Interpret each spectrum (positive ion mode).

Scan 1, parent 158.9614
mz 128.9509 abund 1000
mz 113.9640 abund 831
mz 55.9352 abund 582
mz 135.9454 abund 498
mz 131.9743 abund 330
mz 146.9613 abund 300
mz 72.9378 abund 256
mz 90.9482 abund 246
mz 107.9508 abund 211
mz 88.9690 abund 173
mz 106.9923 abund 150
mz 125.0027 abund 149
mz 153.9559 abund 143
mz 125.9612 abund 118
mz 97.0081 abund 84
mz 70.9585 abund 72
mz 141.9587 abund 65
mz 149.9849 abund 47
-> Likely inorganic or metal-containing ion. Elutes at 2.8 min.

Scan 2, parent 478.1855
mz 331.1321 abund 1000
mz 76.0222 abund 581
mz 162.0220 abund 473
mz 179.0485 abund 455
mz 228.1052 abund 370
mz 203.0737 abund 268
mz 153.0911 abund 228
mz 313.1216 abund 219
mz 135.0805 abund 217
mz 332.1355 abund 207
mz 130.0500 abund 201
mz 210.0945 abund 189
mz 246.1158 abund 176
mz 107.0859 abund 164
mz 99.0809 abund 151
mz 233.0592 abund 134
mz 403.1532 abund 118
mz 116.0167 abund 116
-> Likely formula C19H31N3O9S ([M+H]+, ion C19H32N3O9S+). Likely class: Carboxylic acids and derivatives. Elutes at 2.9 min.
Annotated peaks: m/z 76.0222 C2H6NS+; m/z 99.0809 C6H11O+; m/z 107.0859 C8H11+; m/z 116.0167 C4H6NOS+; m/z 130.0500 C5H8NO3+; m/z 135.0805 C9H11O+; m/z 153.0911 C9H13O2+; m/z 162.0220 C5H8NO3S+; m/z 179.0485 C5H11N2O3S+; m/z 203.0737 C9H15O3S+; m/z 210.0945 C11H16NOS+; m/z 228.1052 C11H18NO2S+; m/z 233.0592 C8H13N2O4S+; m/z 313.1216 C14H21N2O4S+
Structure candidates for C19H31N3O9S [M+H]+, most likely first: CCCCCC(=O)C(CC(=O)O)SCC(NC(=O)CCC(N)C(=O)O)C(=O)NCC(=O)O (in silico): 0.05; NC(CCC(=O)NC(CSC1CC(=O)OC1CCCCCO)C(=O)NCC(=O)O)C(=O)O (in silico): 0.04; CCCCCC(=O)CC(SCC(NC(=O)CCC(N)C(=O)O)C(=O)NCC(=O)O)C(=O)O (in silico): 0.03; not listed: 0.88

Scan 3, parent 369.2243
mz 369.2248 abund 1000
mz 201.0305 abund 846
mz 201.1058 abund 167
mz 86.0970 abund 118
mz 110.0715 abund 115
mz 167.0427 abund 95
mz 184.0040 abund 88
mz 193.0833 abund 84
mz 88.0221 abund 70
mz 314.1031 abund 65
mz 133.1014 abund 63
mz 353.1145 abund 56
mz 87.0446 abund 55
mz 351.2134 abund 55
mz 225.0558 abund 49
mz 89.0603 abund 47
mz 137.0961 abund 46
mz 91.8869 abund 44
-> Small ions: 137.0961 C9H13O+, 133.1014 C10H13+, 110.0715 C5H8N3+, 89.0603 C4H9O2+, 87.0446 C4H7O2+, 86.0970 C5H12N+. Elutes at 2.8 min.

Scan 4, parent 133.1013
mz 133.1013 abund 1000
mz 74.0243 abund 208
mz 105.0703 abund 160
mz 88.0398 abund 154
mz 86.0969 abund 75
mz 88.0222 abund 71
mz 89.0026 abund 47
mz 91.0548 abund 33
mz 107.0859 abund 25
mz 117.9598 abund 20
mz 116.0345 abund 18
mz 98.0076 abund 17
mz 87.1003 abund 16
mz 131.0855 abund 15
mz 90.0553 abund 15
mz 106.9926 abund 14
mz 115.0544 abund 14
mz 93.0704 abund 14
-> Mass differences fit C2H4 to 105.0703, C3H6 to 91.0548. Small ions: 131.0855 C10H11+, 107.0859 C8H11+, 105.0703 C8H9+, 93.0704 C7H9+, 91.0548 C7H7+. Possible markers: 91.0548 (benzyl or tropylium). Elutes at 2.9 min.

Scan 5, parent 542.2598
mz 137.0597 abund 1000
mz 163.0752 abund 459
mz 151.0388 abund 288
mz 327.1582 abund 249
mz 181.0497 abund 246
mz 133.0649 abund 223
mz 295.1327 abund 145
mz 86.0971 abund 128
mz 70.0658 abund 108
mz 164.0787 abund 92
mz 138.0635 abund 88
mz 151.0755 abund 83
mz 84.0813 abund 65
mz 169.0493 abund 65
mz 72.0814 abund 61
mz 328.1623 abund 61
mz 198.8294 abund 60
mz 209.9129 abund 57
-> Tentatively Secoisolariciresinol monoglucoside, COc1cc(CC(CO)C(COC2OC(CO)C(O)C(O)C2O)Cc2ccc(O)c(OC)c2)ccc1O or a related isomer (C26H36O11, [M+NH4]+). Likely class: Lignan glycosides. Elutes at 2.9 min.
Annotated peaks: m/z 133.0649 C9H9O+; m/z 137.0597 C8H9O2+; m/z 151.0388 C8H7O3+; m/z 151.0755 C9H11O2+; m/z 163.0752 C10H11O2+; m/z 169.0493 C8H9O4+; m/z 181.0497 C9H9O4+; m/z 295.1327 C19H19O3+
Structure candidates for C26H36O11 [M+NH4]+, most likely first: Secoisolariciresinol monoglucoside, COc1cc(CC(CO)C(COC2OC(CO)C(O)C(O)C2O)Cc2ccc(O)c(OC)c2)ccc1O: 0.41; COc1cc(CC(CO)C(CO)Cc2ccc(OC3OC(CO)C(O)C(O)C3O)c(OC)c2)ccc1O: 0.04; not listed: 0.55

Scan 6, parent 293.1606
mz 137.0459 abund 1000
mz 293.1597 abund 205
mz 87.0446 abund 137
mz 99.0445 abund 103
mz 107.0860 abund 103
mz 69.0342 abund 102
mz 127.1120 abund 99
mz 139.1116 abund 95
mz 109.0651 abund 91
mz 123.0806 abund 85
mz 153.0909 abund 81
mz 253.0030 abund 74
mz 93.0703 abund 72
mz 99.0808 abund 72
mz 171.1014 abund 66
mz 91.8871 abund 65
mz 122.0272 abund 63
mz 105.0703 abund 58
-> Best ion formula, uncertain: C13H25O7+. This scan alone may not settle the call. Elutes at 2.9 min.

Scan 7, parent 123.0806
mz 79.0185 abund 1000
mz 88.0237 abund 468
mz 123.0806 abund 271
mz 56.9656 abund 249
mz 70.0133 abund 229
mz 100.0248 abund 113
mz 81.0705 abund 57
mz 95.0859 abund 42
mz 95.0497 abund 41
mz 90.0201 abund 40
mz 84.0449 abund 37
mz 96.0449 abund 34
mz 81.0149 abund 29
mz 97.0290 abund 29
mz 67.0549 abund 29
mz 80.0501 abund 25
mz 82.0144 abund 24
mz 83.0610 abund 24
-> Likely formula C8H10O ([M+H]+, ion C8H11O+). Elutes at 2.9 min.

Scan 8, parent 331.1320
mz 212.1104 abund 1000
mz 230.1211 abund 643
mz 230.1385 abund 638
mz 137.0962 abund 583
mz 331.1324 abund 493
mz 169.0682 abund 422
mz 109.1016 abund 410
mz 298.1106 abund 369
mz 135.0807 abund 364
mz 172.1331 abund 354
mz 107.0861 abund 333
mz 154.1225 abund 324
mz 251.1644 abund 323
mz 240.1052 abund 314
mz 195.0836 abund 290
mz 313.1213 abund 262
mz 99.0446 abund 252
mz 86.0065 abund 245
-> Best ion formula, uncertain: C14H23N2O5S+. Another ion of the same compound would help confirm this. Elutes at 2.9 min.
Annotated peaks: m/z 86.0065 C3H4NS+; m/z 99.0446 C5H7O2+; m/z 107.0861 C8H11+; m/z 109.1016 C8H13+; m/z 135.0807 C9H11O+; m/z 137.0962 C9H13O+; m/z 154.1225 C9H16NO+; m/z 169.0682 C9H13OS+; m/z 172.1331 C9H18NO2+; m/z 195.0836 C11H15OS+; m/z 212.1104 C11H18NOS+; m/z 230.1211 C11H20NO2S+; m/z 230.1385 C11H20NO4+; m/z 240.1052 C12H18NO2S+; m/z 331.1324 C14H23N2O5S+ precursor

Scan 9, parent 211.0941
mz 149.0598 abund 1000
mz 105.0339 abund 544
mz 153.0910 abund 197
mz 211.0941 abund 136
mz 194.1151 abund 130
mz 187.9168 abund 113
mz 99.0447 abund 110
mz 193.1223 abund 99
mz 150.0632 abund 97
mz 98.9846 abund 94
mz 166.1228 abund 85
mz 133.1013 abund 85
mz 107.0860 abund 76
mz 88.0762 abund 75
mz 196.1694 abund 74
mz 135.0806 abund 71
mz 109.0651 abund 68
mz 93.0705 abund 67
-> Best ion formula, uncertain: C9H16NaO4+. This scan alone may not settle the call. Elutes at 3.1 min.

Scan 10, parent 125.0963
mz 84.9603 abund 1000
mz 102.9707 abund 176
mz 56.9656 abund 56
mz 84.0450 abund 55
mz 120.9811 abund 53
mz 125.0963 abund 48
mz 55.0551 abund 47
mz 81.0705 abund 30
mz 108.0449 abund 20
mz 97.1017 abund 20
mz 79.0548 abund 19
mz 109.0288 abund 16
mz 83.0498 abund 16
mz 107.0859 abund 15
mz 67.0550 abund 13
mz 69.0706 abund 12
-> Best ion formula, uncertain: C8H13O+. This scan alone may not settle the call. Some main peaks are unassigned, so the spectrum may be mixed. Elutes at 3.1 min.

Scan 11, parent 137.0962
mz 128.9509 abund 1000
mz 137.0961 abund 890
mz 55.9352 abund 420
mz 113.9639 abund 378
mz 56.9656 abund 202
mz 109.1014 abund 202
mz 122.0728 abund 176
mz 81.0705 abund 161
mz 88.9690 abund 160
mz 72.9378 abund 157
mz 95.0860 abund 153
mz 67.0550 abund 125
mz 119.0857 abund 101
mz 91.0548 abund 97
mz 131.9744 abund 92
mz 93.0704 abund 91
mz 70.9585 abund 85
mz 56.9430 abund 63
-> Likely formula C9H12O ([M+H]+, ion C9H13O+). Some main peaks are unassigned, so the spectrum may be mixed. Elutes at 2.9 min.

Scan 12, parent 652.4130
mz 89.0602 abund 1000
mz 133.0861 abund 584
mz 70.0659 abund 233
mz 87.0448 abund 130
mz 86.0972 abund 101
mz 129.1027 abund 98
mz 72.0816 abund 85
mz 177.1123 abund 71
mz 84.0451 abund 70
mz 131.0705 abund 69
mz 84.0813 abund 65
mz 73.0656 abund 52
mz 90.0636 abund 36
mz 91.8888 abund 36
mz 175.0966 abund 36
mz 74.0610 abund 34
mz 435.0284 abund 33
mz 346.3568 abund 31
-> Best ion formula, uncertain: C28H62NO15+. Likely class: Organooxygen compounds. Elutes at 2.8 min.
Annotated peaks: m/z 73.0656 C4H9O+; m/z 87.0448 C4H7O2+; m/z 89.0602 C4H9O2+; m/z 131.0705 C6H11O3+; m/z 133.0861 C6H13O3+; m/z 177.1123 C8H17O4+

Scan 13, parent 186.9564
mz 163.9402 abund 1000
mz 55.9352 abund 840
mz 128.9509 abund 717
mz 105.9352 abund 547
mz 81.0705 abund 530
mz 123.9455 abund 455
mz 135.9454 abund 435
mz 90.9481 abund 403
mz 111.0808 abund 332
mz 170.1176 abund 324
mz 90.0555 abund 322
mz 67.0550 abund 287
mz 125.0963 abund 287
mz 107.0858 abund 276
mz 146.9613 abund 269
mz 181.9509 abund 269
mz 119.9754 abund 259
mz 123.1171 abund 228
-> Likely inorganic or metal-containing ion. Elutes at 2.9 min.

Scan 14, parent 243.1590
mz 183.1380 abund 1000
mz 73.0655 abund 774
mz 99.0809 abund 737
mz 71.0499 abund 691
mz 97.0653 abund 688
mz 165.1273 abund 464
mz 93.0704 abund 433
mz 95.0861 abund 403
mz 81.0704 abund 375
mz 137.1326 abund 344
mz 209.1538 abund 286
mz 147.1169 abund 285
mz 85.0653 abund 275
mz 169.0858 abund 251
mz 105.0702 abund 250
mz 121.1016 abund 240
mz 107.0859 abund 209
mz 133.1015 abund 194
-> Likely formula C13H22O4 ([M+H]+, ion C13H23O4+). Elutes at 3.0 min.
Annotated peaks: m/z 71.0499 C4H7O+; m/z 73.0655 C4H9O+; m/z 81.0704 C6H9+; m/z 85.0653 C5H9O+; m/z 93.0704 C7H9+; m/z 95.0861 C7H11+; m/z 97.0653 C6H9O+; m/z 99.0809 C6H11O+; m/z 105.0702 C8H9+; m/z 107.0859 C8H11+; m/z 121.1016 C9H13+; m/z 133.1015 C10H13+; m/z 137.1326 C10H17+; m/z 147.1169 C11H15+; m/z 165.1273 C11H17O+; m/z 169.0858 C9H13O3+; m/z 183.1380 C11H19O2+

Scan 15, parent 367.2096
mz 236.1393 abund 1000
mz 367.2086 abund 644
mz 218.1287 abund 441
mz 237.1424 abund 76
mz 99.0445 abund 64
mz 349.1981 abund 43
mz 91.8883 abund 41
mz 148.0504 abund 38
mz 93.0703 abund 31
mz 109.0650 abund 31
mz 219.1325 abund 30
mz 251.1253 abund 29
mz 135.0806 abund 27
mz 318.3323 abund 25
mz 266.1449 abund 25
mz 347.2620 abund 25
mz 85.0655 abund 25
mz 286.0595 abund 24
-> Tentatively delta14-9-PhytoF, CCC(O)C=CC(O)C1CC(O)C(CCCCCCCC(=O)O)O1 or a related isomer (C18H32O6, [M+Na]+). This scan alone may not settle the call. Elutes at 2.9 min.
Annotated peaks: m/z 99.0445 C5H7O2+; m/z 367.2086 C18H32NaO6+ precursor
Structure candidates for C18H32O6 [M+Na]+, most likely first: delta14-9-PhytoF, CCC(O)C=CC(O)C1CC(O)C(CCCCCCCC(=O)O)O1: 0.12; delta10-13-PhytoF, CCC1OC(C(O)C=CC(O)CCCCCCCC(=O)O)CC1O: 0.05; delta14-10-PhytoF, CCC(O)C=CC1OC(C(O)CCCCCCCC(=O)O)CC1O: 0.05; FA 18:2+4O, CCC(O)C1CC(O)C(C=CC(O)CCCCCCCC(=O)O)O1: 0.05; CCC(O)C1CC(O)C(CC=CCC(O)CCCCCC(=O)O)O1: 0.04; not listed: 0.69

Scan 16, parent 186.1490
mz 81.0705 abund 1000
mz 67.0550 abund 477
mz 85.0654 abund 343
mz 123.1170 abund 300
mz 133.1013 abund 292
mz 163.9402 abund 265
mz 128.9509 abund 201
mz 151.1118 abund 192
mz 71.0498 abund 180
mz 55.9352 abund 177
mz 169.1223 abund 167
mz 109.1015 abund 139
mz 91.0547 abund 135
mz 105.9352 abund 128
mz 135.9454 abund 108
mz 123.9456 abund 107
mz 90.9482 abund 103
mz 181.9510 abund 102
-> Likely formula C10H16O2 ([M+NH4]+, ion C10H20NO2+). Elutes at 3.0 min.
Annotated peaks: m/z 67.0550 C5H7+; m/z 71.0498 C4H7O+; m/z 81.0705 C6H9+; m/z 85.0654 C5H9O+; m/z 91.0547 C7H7+; m/z 109.1015 C8H13+; m/z 123.1170 C9H15+; m/z 133.1013 C10H13+; m/z 151.1118 C10H15O+; m/z 169.1223 C10H17O2+

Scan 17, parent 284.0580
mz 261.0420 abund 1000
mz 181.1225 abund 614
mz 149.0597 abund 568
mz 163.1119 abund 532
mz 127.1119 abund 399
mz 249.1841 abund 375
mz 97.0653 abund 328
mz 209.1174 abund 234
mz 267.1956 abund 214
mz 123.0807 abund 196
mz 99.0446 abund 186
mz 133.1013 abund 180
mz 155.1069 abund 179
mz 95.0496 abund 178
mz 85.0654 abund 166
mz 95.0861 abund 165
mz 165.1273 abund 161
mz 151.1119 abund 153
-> Small ions: 133.1013 C10H13+, 123.0807 C8H11O+, 99.0446 C5H7O2+, 97.0653 C6H9O+, 95.0861 C7H11+, 95.0496 C6H7O+, 85.0654 C5H9O+. Elutes at 3.1 min.

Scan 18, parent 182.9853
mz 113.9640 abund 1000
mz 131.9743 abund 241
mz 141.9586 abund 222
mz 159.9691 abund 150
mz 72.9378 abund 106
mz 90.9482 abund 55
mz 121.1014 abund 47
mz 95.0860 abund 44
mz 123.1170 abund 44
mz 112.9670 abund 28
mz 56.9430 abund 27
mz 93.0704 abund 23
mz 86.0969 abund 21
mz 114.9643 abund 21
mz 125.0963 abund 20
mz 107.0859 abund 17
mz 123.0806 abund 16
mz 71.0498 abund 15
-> Likely inorganic or metal-containing ion. Elutes at 2.9 min.

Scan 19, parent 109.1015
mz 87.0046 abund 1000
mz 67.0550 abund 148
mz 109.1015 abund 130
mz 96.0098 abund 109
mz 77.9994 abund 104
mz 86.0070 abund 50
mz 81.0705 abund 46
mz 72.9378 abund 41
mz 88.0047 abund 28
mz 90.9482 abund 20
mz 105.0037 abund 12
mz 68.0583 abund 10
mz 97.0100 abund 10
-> Ion formula C8H13+; adduct and structure open. This scan alone may not settle the call. Some main peaks are unassigned, so the spectrum may be mixed. Elutes at 2.9 min.

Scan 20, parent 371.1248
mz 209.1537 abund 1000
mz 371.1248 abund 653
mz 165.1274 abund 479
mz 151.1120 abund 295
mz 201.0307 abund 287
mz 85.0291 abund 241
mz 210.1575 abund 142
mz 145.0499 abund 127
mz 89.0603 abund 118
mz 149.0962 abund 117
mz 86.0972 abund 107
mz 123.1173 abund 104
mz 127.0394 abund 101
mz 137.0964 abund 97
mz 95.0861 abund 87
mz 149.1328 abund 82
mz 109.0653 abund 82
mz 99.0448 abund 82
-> Likely formula C14H24N2O6S ([M+Na]+, ion C14H24N2NaO6S+). Another ion of the same compound would help confirm this. Elutes at 2.9 min.
Annotated peaks: m/z 85.0291 C4H5O2+; m/z 86.0972 C5H12N+; m/z 89.0603 C4H9O2+; m/z 95.0861 C7H11+; m/z 99.0448 C5H7O2+; m/z 109.0653 C7H9O+; m/z 123.1173 C9H15+; m/z 127.0394 C6H7O3+; m/z 137.0964 C9H13O+; m/z 145.0499 C6H9O4+; m/z 149.0962 C10H13O+; m/z 149.1328 C11H17+; m/z 151.1120 C10H15O+; m/z 165.1274 C11H17O+; m/z 209.1537 C13H21O2+; m/z 371.1248 C14H24N2NaO6S+ precursor

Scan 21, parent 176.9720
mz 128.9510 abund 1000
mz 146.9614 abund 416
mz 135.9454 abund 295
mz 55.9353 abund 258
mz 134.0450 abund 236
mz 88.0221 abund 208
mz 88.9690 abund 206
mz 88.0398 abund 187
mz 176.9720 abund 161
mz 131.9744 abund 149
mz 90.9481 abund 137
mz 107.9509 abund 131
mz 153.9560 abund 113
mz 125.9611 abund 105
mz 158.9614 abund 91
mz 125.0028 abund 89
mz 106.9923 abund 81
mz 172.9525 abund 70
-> Likely inorganic or metal-containing ion. Elutes at 3.0 min.

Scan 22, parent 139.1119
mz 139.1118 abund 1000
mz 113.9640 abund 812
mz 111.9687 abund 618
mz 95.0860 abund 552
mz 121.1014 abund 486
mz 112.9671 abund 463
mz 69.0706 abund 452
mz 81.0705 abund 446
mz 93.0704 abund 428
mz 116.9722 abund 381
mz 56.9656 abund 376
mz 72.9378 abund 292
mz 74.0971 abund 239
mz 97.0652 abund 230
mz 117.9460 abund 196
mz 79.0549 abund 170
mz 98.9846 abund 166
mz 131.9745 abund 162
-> Best ion formula, uncertain: C9H15O+. Elutes at 3.1 min.

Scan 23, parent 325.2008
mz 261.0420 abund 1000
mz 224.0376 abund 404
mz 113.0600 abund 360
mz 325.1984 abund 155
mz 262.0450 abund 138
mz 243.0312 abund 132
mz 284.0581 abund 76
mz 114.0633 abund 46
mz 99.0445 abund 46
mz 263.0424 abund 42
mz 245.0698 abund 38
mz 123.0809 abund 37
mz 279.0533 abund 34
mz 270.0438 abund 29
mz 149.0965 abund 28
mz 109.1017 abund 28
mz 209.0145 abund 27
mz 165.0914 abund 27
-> Best ion formula, uncertain: C18H29O5+. Another ion of the same compound would help confirm this. Some main peaks are unassigned, so the spectrum may be mixed. Elutes at 3.0 min.

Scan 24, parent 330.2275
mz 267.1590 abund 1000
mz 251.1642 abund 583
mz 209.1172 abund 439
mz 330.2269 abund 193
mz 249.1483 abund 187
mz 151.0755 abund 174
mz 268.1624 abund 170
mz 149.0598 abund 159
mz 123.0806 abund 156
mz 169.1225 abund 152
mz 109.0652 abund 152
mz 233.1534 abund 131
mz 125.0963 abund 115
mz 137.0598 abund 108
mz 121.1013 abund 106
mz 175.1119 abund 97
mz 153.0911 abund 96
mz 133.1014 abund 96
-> Likely formula C17H28O5 ([M+NH4]+, ion C17H32NO5+). Elutes at 3.0 min.
Annotated peaks: m/z 109.0652 C7H9O+; m/z 121.1013 C9H13+; m/z 123.0806 C8H11O+; m/z 125.0963 C8H13O+; m/z 133.1014 C10H13+; m/z 137.0598 C8H9O2+; m/z 149.0598 C9H9O2+; m/z 151.0755 C9H11O2+; m/z 153.0911 C9H13O2+; m/z 169.1225 C10H17O2+; m/z 175.1119 C12H15O+; m/z 233.1534 C15H21O2+; m/z 249.1483 C15H21O3+; m/z 251.1642 C15H23O3+; m/z 267.1590 C15H23O4+; m/z 330.2269 C17H32NO5+ precursor
Structure candidates for C17H28O5 [M+NH4]+, most likely first: Arteether, CCOC1OC2OC3(C)CCC4C(C)CCC(C1C)C24OO3: 0.22; not listed: 0.78

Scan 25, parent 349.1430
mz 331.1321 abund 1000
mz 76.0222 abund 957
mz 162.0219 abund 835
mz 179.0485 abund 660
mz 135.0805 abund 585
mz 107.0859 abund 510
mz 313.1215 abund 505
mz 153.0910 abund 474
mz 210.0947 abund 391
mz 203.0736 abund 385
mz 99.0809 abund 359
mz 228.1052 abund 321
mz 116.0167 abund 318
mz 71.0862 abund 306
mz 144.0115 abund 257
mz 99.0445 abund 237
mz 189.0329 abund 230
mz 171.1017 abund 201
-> Likely formula C14H24N2O6S ([M+H]+, ion C14H25N2O6S+). Elutes at 2.8 min.
Annotated peaks: m/z 71.0862 C5H11+; m/z 76.0222 C2H6NS+; m/z 99.0445 C5H7O2+; m/z 99.0809 C6H11O+; m/z 107.0859 C8H11+; m/z 116.0167 C4H6NOS+; m/z 135.0805 C9H11O+; m/z 144.0115 C5H6NO2S+; m/z 153.0910 C9H13O2+; m/z 162.0219 C5H8NO3S+; m/z 171.1017 C9H15O3+; m/z 179.0485 C5H11N2O3S+; m/z 189.0329 C6H9N2O3S+; m/z 203.0736 C9H15O3S+; m/z 210.0947 C11H16NOS+; m/z 228.1052 C11H18NO2S+; m/z 313.1215 C14H21N2O4S+; m/z 331.1321 C14H23N2O5S+
Structure candidates for C14H24N2O6S [M+H]+, most likely first: CCCCCC(=O)C(CC(=O)O)SCC(N)C(=O)NCC(=O)O (in silico): 0.10; not listed: 0.90

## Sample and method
Source: Homo sapiens
Instrument: Q Exactive
Study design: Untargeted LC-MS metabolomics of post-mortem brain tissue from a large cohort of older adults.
Run details: material: brain tissue
Study: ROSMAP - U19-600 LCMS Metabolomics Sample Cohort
